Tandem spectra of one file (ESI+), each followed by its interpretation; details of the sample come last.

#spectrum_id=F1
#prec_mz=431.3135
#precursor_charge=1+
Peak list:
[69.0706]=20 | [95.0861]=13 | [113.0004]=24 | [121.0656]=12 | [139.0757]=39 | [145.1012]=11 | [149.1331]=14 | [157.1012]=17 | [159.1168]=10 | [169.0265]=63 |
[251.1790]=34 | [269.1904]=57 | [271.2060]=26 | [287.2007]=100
Likely Ruscogenin, CC1CCC2(OC1)OC1CC3C4CC=C5CC(O)CC(O)C5(C)C4CCC3(C)C1C2C or a close isomer (C27H42O4, [M+H]+). Elutes at 5.6 min.
Peak assignments: m/z 287.2007 C19H27O2+; m/z 271.2060 C19H27O+; m/z 269.1904 C19H25O+; m/z 159.1168 C12H15+; m/z 157.1012 C12H13+; m/z 149.1331 C11H17+; m/z 145.1012 C11H13+; m/z 139.0757 C8H11O2+; m/z 121.0656 C8H9O+; m/z 95.0861 C7H11+; m/z 69.0706 C5H9+
Candidates for C27H42O4 [M+H]+, with the chance of each: Ruscogenin, CC1CCC2(OC1)OC1CC3C4CC=C5CC(O)CC(O)C5(C)C4CCC3(C)C1C2C, p=42%; Yuccagenin, CC1CCC2(OC1)OC1CC3C4CC=C5CC(O)C(O)CC5(C)C4CCC3(C)C1C2C, p=12%; not listed, p=46%

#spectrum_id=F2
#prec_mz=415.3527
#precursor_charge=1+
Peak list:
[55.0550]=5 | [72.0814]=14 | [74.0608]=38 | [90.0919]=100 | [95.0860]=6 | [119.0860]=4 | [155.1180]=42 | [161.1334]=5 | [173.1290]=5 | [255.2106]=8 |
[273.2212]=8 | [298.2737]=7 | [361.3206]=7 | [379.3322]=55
Mass differences fit 2 H2O to 379.3322. Tentative formulas, best first: C23H47N2O4+ (83% of fragment height). The first would be C23H46N2O4 as [M+H]+. Under C23H47N2O4+: fragments: 379.3322 C23H43N2O2+, 361.3206 C23H41N2O+, 298.2737 C18H36NO2+, 173.1290 C8H17N2O2+, 161.1334 C12H17+, 155.1180 C8H15N2O+, 119.0860 C9H11+, 95.0860 C7H11+, 90.0919 C4H12NO+, 74.0608 C3H8NO+, 72.0814 C4H10N+, 55.0550 C4H7+. Elutes at 5.7 min.

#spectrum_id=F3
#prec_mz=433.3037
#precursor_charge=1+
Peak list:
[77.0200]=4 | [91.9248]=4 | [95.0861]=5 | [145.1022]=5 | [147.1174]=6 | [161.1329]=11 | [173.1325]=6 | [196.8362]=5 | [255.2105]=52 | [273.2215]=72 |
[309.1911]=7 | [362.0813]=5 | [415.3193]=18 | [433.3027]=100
By mass alone: 173.1325 C13H17+, 161.1329 C12H17+, 147.1174 C11H15+, 145.1022 C11H13+, 95.0861 C7H11+. Elutes at 5.9 min.

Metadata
Organism: Homo sapiens
MS platform: Q Exactive
Sample: clinical group: rheumatoid arthritis; treatment: anti-inflammatory diet; material: feces; extract: methanol-water (1:1); time: visit T3; method: C18 reverse phase, ESI positive, Q Exactive
Title: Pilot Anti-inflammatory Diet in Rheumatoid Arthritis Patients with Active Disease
